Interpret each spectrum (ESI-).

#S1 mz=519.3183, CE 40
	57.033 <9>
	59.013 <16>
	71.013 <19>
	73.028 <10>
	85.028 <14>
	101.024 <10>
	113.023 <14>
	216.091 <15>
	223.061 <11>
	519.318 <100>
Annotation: Not annotated. RT 5.7 min.

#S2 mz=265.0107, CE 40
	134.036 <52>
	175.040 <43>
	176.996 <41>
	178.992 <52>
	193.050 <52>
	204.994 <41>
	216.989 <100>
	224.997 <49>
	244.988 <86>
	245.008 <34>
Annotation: Unknown. The spectrum may be mixed. RT 5.7 min.

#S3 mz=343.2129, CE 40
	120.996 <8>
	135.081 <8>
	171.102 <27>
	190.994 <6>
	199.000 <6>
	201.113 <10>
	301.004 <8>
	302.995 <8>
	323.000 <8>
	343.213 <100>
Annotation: The ion at 171.102 would be the monomer if this is a proton-bound dimer. The spectrum may be mixed. RT 5.7 min.

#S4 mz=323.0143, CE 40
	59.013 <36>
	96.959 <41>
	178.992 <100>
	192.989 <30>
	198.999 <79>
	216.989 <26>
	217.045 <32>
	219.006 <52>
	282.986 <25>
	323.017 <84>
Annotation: Not annotated. The spectrum may be mixed. RT 5.7 min.

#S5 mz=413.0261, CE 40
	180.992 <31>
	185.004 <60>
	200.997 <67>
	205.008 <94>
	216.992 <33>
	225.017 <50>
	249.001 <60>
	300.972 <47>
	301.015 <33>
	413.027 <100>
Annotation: Tentative formulas, best first: C10H15N4O10P2- 0.18. The spectrum may be mixed. RT 5.7 min.

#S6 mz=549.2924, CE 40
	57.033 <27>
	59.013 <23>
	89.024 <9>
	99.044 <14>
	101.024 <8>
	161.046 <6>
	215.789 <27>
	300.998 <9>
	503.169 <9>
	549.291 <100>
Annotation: Tentative composition C26H45O12-. This ion alone may not settle the call. RT 5.8 min.
Fragment ions: 57.033 = C3H5O- | 59.013 = C2H3O2- | 89.024 = C3H5O3- | 99.044 = C5H7O2- | 101.024 = C4H5O3- | 549.291 = C26H45O12- precursor

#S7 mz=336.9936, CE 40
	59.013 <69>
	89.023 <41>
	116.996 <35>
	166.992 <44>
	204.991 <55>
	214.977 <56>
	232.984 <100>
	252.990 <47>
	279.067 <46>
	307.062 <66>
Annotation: No annotation. The spectrum may be mixed. RT 5.7 min.

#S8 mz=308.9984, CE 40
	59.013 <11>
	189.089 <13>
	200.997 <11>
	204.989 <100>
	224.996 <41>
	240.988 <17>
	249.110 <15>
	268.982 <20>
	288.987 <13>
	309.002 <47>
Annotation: The ion is C12H3F6O3-. This scan alone may not settle the call. RT 5.7 min.
Fragment ions: 59.013 = C2H3O2-

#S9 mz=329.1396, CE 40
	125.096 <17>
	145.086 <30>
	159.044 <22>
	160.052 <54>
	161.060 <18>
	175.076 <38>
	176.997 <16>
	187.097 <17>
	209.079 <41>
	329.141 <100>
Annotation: Not annotated. The spectrum may be mixed. RT 5.7 min.

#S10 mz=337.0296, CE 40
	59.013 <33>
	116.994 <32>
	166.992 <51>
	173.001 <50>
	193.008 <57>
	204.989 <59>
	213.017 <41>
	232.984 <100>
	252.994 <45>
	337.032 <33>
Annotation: Not annotated. The spectrum may be mixed. RT 5.8 min.

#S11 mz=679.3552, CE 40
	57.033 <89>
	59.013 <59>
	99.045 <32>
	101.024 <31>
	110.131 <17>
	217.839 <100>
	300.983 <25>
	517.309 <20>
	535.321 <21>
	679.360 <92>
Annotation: Not annotated. RT 5.7 min.

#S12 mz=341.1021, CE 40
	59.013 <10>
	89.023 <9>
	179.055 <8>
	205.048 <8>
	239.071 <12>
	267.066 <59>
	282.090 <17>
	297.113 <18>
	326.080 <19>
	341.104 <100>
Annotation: Unknown. RT 5.7 min.

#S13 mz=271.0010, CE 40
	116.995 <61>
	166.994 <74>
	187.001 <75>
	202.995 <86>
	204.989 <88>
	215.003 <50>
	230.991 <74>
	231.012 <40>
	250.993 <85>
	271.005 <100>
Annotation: Neutral losses: HF to 250.993. The spectrum may be mixed. RT 5.8 min.

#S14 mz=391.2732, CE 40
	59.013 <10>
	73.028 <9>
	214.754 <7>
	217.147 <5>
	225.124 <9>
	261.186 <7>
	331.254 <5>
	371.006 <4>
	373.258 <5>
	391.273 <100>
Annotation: No confident match or formula. The spectrum may be mixed. RT 5.8 min.

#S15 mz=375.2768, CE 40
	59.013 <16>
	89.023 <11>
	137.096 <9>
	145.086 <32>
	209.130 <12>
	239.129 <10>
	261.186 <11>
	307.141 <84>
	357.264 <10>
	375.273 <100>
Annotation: Tentative composition C20H39O6-. This scan alone may not settle the call. The spectrum may be mixed. RT 5.7 min.

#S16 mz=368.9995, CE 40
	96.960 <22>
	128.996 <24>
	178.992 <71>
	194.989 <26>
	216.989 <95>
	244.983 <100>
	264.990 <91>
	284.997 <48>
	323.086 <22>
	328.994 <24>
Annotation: No confident match or formula. The spectrum may be mixed. RT 5.7 min.

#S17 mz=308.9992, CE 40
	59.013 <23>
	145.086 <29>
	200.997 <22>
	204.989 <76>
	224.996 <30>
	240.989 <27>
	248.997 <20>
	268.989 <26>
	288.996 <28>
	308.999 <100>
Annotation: The ion is C12H3F6O3-. The spectrum may be mixed. RT 5.7 min.

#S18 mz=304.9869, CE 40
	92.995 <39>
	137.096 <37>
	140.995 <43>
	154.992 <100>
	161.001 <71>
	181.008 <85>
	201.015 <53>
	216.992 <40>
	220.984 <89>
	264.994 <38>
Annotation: No confident match or formula. The spectrum may be mixed. RT 5.7 min.

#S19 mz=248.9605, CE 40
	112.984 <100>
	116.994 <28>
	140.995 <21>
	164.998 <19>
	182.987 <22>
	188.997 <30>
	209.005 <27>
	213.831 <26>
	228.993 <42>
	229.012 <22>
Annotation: Not annotated. The spectrum may be mixed. RT 5.7 min.

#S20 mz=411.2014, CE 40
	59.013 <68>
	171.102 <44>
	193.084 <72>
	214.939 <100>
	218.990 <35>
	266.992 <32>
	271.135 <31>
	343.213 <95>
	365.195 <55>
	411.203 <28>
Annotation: Unknown. The spectrum may be mixed. RT 5.8 min.

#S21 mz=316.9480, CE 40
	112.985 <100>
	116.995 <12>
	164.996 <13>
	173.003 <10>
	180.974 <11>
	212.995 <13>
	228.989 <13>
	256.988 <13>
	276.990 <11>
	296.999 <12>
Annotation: Reads as salt cluster ion (C5HO6F6Na2-). This scan alone may not settle the call. The spectrum may be mixed. RT 5.8 min.

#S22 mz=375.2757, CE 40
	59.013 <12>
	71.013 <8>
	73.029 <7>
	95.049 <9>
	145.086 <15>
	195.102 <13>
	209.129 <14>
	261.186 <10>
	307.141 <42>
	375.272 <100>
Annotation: Tentative composition C20H39O6-. The spectrum may be mixed. RT 5.8 min.
Fragment ions: 59.013 = C2H3O2- | 71.013 = C3H3O2- | 73.029 = C3H5O2- | 95.049 = C6H7O- | 145.086 = C7H13O3- | 195.102 = C11H15O3- loss of C9H24O3 | 375.272 = C20H39O6- precursor

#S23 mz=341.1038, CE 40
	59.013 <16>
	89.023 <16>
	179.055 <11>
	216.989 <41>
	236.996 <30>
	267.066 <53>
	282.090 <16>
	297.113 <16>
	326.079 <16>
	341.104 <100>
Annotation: Neutral losses: CO2 to 297.113. The spectrum may be mixed. RT 5.8 min.

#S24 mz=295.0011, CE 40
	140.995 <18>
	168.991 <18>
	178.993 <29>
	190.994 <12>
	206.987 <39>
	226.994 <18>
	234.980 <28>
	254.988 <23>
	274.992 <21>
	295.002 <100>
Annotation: Neutral losses: HF to 274.992. The spectrum may be mixed. RT 5.7 min.

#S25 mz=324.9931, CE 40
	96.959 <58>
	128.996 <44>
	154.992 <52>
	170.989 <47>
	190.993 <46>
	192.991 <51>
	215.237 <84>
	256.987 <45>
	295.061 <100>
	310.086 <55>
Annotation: Reads as metal adduct ion. The spectrum may be mixed. RT 5.7 min.

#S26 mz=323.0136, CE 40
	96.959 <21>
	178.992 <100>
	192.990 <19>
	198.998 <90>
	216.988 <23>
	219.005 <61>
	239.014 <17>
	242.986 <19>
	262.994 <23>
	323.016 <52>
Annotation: Not annotated. RT 5.7 min.

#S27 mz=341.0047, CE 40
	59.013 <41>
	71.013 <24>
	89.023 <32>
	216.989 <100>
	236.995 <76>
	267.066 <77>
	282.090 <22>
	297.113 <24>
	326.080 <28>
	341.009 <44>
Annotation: Not annotated. The spectrum may be mixed. RT 5.8 min.

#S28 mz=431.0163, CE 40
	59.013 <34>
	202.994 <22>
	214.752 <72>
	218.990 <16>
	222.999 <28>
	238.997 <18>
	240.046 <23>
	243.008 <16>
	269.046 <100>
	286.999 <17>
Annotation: No annotation. The spectrum may be mixed. RT 5.8 min.

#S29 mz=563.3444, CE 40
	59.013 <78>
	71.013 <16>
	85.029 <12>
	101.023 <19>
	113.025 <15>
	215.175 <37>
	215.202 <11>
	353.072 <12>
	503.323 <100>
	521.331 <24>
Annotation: Tentative composition C28H51O11-. This ion alone may not settle the call. RT 5.7 min.
Fragment ions: 59.013 = C2H3O2- | 71.013 = C3H3O2- | 85.029 = C4H5O2- | 101.023 = C4H5O3- | 113.025 = C5H5O3- | 521.331 = C26H49O10- loss of C2H2O

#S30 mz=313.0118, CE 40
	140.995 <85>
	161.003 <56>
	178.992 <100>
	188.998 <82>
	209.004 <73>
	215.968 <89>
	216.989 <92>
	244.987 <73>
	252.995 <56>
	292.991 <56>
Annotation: Reads as metal adduct ion. The spectrum may be mixed. RT 5.7 min.

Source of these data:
Organism: Triticum aestivum
Instrument: Thermo Q Exactive HF-X Orbitrap
Extract: 80% methanol
Material: grain
Method: negative polarity, C18
Strain: Zhoumai 22
This injection: chromatography: Reversed phase; Thermo Hypersil GOLD C18 (100 x 2.1mm, 1.9um); sample source: wheat grains
Study: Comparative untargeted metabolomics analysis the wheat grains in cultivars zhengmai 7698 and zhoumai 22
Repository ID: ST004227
